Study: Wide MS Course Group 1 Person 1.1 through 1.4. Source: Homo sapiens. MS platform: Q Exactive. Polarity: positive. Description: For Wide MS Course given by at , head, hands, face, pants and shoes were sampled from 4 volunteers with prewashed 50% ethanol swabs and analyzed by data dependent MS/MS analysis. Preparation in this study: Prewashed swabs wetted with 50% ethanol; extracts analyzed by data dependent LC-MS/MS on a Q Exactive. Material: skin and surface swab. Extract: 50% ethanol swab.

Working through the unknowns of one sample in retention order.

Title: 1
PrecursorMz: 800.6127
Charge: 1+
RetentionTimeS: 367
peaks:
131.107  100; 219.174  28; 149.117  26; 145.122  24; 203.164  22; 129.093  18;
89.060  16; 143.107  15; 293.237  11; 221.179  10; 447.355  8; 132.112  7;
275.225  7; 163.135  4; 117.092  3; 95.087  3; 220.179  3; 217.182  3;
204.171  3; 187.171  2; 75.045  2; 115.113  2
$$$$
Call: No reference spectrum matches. No confident formula. Small ions: 149.117 C7H17O3+, 145.122 C8H17O2+, 143.107 C8H15O2+, 131.107 C7H15O2+, 89.060 C4H9O2+.

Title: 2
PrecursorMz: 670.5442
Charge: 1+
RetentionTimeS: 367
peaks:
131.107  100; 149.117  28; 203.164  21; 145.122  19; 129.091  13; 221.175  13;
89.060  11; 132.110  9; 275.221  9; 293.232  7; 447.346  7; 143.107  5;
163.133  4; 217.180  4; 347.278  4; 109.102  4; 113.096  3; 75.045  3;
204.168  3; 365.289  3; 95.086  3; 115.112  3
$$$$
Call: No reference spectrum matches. Tentative formulas, best first: C39H76NO5S+ (88% of fragment height). Small ions: 149.117 C7H17O3+, 131.107 C7H15O2+, 129.091 C7H13O2+, 89.060 C4H9O2+.

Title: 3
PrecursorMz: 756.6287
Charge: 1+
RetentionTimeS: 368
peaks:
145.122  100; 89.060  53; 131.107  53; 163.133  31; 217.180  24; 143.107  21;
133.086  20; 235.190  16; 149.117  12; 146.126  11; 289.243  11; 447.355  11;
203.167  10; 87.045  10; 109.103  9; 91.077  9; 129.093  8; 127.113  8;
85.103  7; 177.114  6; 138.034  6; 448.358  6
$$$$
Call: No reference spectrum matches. No confident formula. Small ions: 163.133 C8H19O3+, 149.117 C7H17O3+, 145.122 C8H17O2+, 143.107 C8H15O2+, 133.086 C6H13O3+, 131.107 C7H15O2+, 89.060 C4H9O2+, 87.045 C4H7O2+.

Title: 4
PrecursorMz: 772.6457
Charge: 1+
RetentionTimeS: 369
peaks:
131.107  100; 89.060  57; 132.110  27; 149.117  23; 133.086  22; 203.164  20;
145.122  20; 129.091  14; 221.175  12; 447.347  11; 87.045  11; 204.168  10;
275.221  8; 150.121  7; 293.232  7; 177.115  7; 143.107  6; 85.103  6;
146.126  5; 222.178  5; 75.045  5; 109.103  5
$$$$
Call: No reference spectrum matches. No confident formula. Small ions: 149.117 C7H17O3+, 145.122 C8H17O2+, 143.107 C8H15O2+, 133.086 C6H13O3+, 131.107 C7H15O2+, 129.091 C7H13O2+, 89.060 C4H9O2+, 87.045 C4H7O2+, 75.045 C3H7O2+.

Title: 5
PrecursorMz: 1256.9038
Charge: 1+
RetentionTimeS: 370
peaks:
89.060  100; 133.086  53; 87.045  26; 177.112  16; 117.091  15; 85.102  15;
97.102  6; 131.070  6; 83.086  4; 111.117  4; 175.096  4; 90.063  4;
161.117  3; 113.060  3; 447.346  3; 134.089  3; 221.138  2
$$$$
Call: Likely formula C62H126O23 ([M+NH4]+, ion C62H130NO23+). Estimated probability 0.73.
Fragment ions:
83.086 C6H11+
85.102 C6H13+
87.045 C4H7O2+
89.060 C4H9O2+
97.102 C7H13+
117.091 C6H13O2+
131.070 C6H11O3+
133.086 C6H13O3+
177.112 C8H17O4+
Ranked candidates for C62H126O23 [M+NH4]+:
CCCCCCCCCCCCCCCCCCOCCOCCOCCOCCOCCOCCOCCOCCOCCOCCOCCOCCOCCOCCOCCOCCOCCOCCOCCOCCOCCOCCO: 0.41
something else: 0.59

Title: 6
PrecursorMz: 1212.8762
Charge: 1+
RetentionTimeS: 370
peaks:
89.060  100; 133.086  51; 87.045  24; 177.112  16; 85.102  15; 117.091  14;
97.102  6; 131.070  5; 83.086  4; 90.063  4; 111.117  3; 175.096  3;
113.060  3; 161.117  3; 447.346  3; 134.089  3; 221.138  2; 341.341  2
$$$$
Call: Likely formula C60H122O22 ([M+NH4]+, ion C60H126NO22+). Estimated probability 0.81.
Fragment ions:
83.086 C6H11+
85.102 C6H13+
87.045 C4H7O2+
89.060 C4H9O2+
97.102 C7H13+
117.091 C6H13O2+
131.070 C6H11O3+
133.086 C6H13O3+
177.112 C8H17O4+
Ranked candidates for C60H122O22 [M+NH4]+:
CCCCCCCCCCCCCCCCCCOCCOCCOCCOCCOCCOCCOCCOCCOCCOCCOCCOCCOCCOCCOCCOCCOCCOCCOCCOCCOCCO: 0.42
something else: 0.58

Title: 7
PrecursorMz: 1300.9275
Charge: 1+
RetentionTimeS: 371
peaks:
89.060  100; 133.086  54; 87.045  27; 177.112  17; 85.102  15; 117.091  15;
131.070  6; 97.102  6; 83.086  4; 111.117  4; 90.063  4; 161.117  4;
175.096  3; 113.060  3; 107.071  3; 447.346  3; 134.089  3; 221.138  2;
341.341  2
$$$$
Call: Likely formula C64H130O24 ([M+NH4]+, ion C64H134NO24+). Estimated probability 0.74.
Fragment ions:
83.086 C6H11+
85.102 C6H13+
87.045 C4H7O2+
89.060 C4H9O2+
97.102 C7H13+
117.091 C6H13O2+
131.070 C6H11O3+
133.086 C6H13O3+
177.112 C8H17O4+
Ranked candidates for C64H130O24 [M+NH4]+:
CCCCCCCCCCCCCCCCCCOCCOCCOCCOCCOCCOCCOCCOCCOCCOCCOCCOCCOCCOCCOCCOCCOCCOCCOCCOCCOCCOCCOCCO: 0.49
something else: 0.51

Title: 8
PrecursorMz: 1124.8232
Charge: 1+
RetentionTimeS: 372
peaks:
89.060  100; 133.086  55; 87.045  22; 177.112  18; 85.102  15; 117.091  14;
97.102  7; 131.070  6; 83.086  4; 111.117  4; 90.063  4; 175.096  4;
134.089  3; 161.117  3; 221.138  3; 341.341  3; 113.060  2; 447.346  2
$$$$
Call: Tentatively CCCCCCCCCCCCCCCCCCOCCOCCOCCOCCOCCOCCOCCOCCOCCOCCOCCOCCOCCOCCOCCOCCOCCOCCOCCO or a related isomer (C56H114O20, [M+NH4]+). Estimated probability 0.51.
Fragment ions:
83.086 C6H11+
85.102 C6H13+
87.045 C4H7O2+
89.060 C4H9O2+
97.102 C7H13+
111.117 C8H15+
117.091 C6H13O2+
131.070 C6H11O3+
133.086 C6H13O3+
177.112 C8H17O4+
Ranked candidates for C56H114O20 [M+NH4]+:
CCCCCCCCCCCCCCCCCCOCCOCCOCCOCCOCCOCCOCCOCCOCCOCCOCCOCCOCCOCCOCCOCCOCCOCCOCCO: 0.41
something else: 0.59

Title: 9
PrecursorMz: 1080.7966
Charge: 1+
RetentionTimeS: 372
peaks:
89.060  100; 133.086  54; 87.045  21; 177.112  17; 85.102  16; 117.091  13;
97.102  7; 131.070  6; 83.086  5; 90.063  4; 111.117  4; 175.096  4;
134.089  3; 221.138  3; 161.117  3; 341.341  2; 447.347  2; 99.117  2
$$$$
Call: Likely formula C54H110O19 ([M+NH4]+, ion C54H114NO19+). Likely class: Organooxygen compounds. Estimated probability 0.88.
Fragment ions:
83.086 C6H11+
85.102 C6H13+
87.045 C4H7O2+
89.060 C4H9O2+
97.102 C7H13+
117.091 C6H13O2+
131.070 C6H11O3+
133.086 C6H13O3+
177.112 C8H17O4+
Ranked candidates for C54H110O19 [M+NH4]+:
CCCCCCCCCCCCCCCCCCOCCOCCOCCOCCOCCOCCOCCOCCOCCOCCOCCOCCOCCOCCOCCOCCOCCOCCO: 0.48
something else: 0.52

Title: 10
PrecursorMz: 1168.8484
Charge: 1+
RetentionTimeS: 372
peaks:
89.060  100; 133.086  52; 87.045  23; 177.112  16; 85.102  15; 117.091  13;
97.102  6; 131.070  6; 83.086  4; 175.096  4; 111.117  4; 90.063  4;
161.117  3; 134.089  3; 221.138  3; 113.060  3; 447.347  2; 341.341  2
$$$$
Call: Tentatively CCCCCCCCCCCCCCCCCCOCCOCCOCCOCCOCCOCCOCCOCCOCCOCCOCCOCCOCCOCCOCCOCCOCCOCCOCCOCCO or a related isomer (C58H118O21, [M+NH4]+). Estimated probability 0.53.
Fragment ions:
83.086 C6H11+
85.102 C6H13+
87.045 C4H7O2+
89.060 C4H9O2+
97.102 C7H13+
117.091 C6H13O2+
131.070 C6H11O3+
133.086 C6H13O3+
177.112 C8H17O4+
Ranked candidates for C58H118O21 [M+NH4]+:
CCCCCCCCCCCCCCCCCCOCCOCCOCCOCCOCCOCCOCCOCCOCCOCCOCCOCCOCCOCCOCCOCCOCCOCCOCCOCCO: 0.53
something else: 0.47

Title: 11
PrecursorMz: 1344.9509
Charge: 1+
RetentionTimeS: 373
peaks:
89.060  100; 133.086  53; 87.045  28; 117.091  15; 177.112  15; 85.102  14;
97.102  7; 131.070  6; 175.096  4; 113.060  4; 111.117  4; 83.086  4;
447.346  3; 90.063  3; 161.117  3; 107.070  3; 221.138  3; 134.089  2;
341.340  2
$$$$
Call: Ion formula probably C66H138NO25+. Estimated probability 0.69.
Fragment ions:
85.102 C6H13+
87.045 C4H7O2+
89.060 C4H9O2+
97.102 C7H13+
117.091 C6H13O2+
131.070 C6H11O3+
133.086 C6H13O3+
175.096 C8H15O4+
177.112 C8H17O4+
Ranked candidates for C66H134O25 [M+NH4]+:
CCCCCCCCCCCCCCCCCCOCCOCCOCCOCCOCCOCCOCCOCCOCCOCCOCCOCCOCCOCCOCCOCCOCCOCCOCCOCCOCCOCCOCCOCCO: 0.42
something else: 0.58

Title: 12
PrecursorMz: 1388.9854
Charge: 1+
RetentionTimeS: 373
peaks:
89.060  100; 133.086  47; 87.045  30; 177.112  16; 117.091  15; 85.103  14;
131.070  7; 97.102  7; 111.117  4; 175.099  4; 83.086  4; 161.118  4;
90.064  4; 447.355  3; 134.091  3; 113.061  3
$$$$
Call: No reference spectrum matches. No confident formula. Small ions: 133.086 C6H13O3+, 131.070 C6H11O3+, 117.091 C6H13O2+, 97.102 C7H13+, 89.060 C4H9O2+, 87.045 C4H7O2+.

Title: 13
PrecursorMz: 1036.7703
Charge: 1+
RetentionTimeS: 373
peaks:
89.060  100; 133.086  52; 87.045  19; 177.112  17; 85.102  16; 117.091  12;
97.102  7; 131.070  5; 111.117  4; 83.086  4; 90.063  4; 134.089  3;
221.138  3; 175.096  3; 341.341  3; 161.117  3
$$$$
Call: Likely formula C52H106O18 ([M+NH4]+, ion C52H110NO18+). Estimated probability 0.84.
Fragment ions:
83.086 C6H11+
85.102 C6H13+
87.045 C4H7O2+
89.060 C4H9O2+
97.102 C7H13+
111.117 C8H15+
117.091 C6H13O2+
131.070 C6H11O3+
133.086 C6H13O3+
177.112 C8H17O4+
Ranked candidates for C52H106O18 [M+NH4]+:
CCCCCCCCCCCCCCCCCCOCCOCCOCCOCCOCCOCCOCCOCCOCCOCCOCCOCCOCCOCCOCCOCCOCCO: 0.48
something else: 0.52

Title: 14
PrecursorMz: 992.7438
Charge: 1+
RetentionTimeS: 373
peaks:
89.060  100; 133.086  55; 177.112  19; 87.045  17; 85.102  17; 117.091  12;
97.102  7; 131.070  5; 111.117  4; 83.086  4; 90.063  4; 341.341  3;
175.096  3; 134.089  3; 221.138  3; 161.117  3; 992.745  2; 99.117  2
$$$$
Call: Tentatively CCCCCCCCCCCCCCCCCCOCCOCCOCCOCCOCCOCCOCCOCCOCCOCCOCCOCCOCCOCCOCCOCCO or a related isomer (C50H102O17, [M+NH4]+). Estimated probability 0.53.
Fragment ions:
83.086 C6H11+
85.102 C6H13+
87.045 C4H7O2+
89.060 C4H9O2+
97.102 C7H13+
111.117 C8H15+
117.091 C6H13O2+
131.070 C6H11O3+
133.086 C6H13O3+
177.112 C8H17O4+
992.745 precursor
Ranked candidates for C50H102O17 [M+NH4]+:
CCCCCCCCCCCCCCCCCCOCCOCCOCCOCCOCCOCCOCCOCCOCCOCCOCCOCCOCCOCCOCCOCCO: 0.53
CC(C)CCCCCCCCCCCCCCCOCCOCCOCCOCCOCCOCCOCCOCCOCCOCCOCCOCCOCCOCCOCCOCCO: 0.04
something else: 0.43

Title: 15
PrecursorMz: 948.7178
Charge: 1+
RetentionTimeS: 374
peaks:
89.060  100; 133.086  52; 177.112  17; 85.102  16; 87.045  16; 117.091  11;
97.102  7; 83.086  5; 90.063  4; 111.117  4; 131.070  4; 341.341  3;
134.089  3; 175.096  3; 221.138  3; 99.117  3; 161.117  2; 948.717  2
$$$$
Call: Likely formula C48H98O16 ([M+NH4]+, ion C48H102NO16+). Estimated probability 0.89.
Fragment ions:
83.086 C6H11+
85.102 C6H13+
87.045 C4H7O2+
89.060 C4H9O2+
97.102 C7H13+
111.117 C8H15+
117.091 C6H13O2+
133.086 C6H13O3+
177.112 C8H17O4+
948.717 precursor
Ranked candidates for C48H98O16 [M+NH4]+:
CCCCCCCCCCCCCCCCCCOCCOCCOCCOCCOCCOCCOCCOCCOCCOCCOCCOCCOCCOCCOCCO: 0.48
something else: 0.52

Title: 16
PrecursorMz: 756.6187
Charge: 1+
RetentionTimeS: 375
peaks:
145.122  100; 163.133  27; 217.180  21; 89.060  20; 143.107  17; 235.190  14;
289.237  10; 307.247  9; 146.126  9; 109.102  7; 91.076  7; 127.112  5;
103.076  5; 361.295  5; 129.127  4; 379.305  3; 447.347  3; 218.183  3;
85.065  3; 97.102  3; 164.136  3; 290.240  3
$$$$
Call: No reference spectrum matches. No confident formula. Small ions: 163.133 C8H19O3+, 145.122 C8H17O2+, 143.107 C8H15O2+, 127.112 C8H15O+, 109.102 C8H13+, 103.076 C5H11O2+, 91.076 C4H11O2+, 89.060 C4H9O2+.

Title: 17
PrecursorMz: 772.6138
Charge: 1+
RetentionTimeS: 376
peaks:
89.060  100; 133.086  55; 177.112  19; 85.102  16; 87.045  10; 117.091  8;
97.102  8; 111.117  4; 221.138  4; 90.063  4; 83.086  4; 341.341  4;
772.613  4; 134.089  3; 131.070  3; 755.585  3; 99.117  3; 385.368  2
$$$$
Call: [M+NH4]+ of C40H82O12; probably CCCCCCCCCCCCCCCCCCOCCOCCOCCOCCOCCOCCOCCOCCOCCOCCOCCO or a near isomer. Likely class: Organooxygen compounds. Estimated probability 0.70.
Fragment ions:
83.086 C6H11+
85.102 C6H13+
87.045 C4H7O2+
89.060 C4H9O2+
97.102 C7H13+
111.117 C8H15+
117.091 C6H13O2+
133.086 C6H13O3+
177.112 C8H17O4+
221.138 C10H21O5+
341.341 C22H45O2+
772.613 precursor
Ranked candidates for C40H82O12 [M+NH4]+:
CCCCCCCCCCCCCCCCCCOCCOCCOCCOCCOCCOCCOCCOCCOCCOCCOCCO: 0.70
something else: 0.30

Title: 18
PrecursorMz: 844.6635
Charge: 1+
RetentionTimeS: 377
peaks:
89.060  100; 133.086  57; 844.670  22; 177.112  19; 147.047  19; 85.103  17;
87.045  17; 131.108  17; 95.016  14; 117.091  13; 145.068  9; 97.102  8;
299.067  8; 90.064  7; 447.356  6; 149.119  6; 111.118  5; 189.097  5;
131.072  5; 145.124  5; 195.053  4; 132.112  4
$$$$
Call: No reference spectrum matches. No confident formula. Small ions: 133.086 C6H13O3+, 117.091 C6H13O2+, 97.102 C7H13+, 89.060 C4H9O2+, 87.045 C4H7O2+.

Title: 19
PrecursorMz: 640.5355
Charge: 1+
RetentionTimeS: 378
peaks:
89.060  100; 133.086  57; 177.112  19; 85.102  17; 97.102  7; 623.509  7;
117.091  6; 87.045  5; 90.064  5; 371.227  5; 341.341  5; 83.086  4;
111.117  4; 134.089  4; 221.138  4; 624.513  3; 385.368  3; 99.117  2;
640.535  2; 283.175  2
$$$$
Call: Tentatively CCCCCCCCCCCCCCCCCCOCCOCCOCCOCCOCCOCCOCCOCCO or a related isomer (C34H70O9, [M+NH4]+). Likely class: Organooxygen compounds. Estimated probability 0.63.
Fragment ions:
83.086 C6H11+
85.102 C6H13+
87.045 C4H7O2+
97.102 C7H13+
111.117 C8H15+
117.091 C6H13O2+
341.341 C22H45O2+
371.227 C16H35O9+
623.509 C34H71O9+ (NH3 lost)
640.535 precursor
Ranked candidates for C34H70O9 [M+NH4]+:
CCCCCCCCCCCCCCCCCCOCCOCCOCCOCCOCCOCCOCCOCCO: 0.63
something else: 0.37

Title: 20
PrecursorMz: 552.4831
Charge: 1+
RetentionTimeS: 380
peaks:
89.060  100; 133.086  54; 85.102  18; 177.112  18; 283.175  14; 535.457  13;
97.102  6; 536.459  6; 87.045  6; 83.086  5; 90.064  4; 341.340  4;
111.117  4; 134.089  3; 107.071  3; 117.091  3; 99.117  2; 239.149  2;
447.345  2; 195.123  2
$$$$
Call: [M+NH4]+ of C30H62O7; probably CCCCCCCCCCCCCCCCCCOCCOCCOCCOCCOCCOCCO or a near isomer. Likely class: Organooxygen compounds. Estimated probability 0.71.
Fragment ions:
83.086 C6H11+
85.102 C6H13+
87.045 C4H7O2+
97.102 C7H13+
111.117 C8H15+
283.175 C12H27O7+
535.457 C30H63O7+ (NH3 lost)
Ranked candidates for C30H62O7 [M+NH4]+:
CCCCCCCCCCCCCCCCCCOCCOCCOCCOCCOCCOCCO: 0.71
something else: 0.29

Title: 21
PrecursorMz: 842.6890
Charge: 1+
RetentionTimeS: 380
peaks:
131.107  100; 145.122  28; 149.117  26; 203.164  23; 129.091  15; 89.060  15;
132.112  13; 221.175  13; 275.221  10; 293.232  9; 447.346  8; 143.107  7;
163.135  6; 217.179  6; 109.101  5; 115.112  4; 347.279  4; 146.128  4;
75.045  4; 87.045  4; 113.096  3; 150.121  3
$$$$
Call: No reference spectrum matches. No confident formula. Small ions: 149.117 C7H17O3+, 143.107 C8H15O2+, 131.107 C7H15O2+, 129.091 C7H13O2+, 109.101 C8H13+, 89.060 C4H9O2+.

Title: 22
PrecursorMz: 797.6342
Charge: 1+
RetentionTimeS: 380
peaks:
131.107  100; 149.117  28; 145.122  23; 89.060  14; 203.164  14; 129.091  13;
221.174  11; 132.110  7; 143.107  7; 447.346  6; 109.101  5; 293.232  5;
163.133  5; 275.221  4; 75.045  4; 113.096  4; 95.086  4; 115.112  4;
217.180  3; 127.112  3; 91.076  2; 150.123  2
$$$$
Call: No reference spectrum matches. No confident formula. Small ions: 163.133 C8H19O3+, 149.117 C7H17O3+, 131.107 C7H15O2+, 129.091 C7H13O2+, 109.101 C8H13+, 89.060 C4H9O2+.
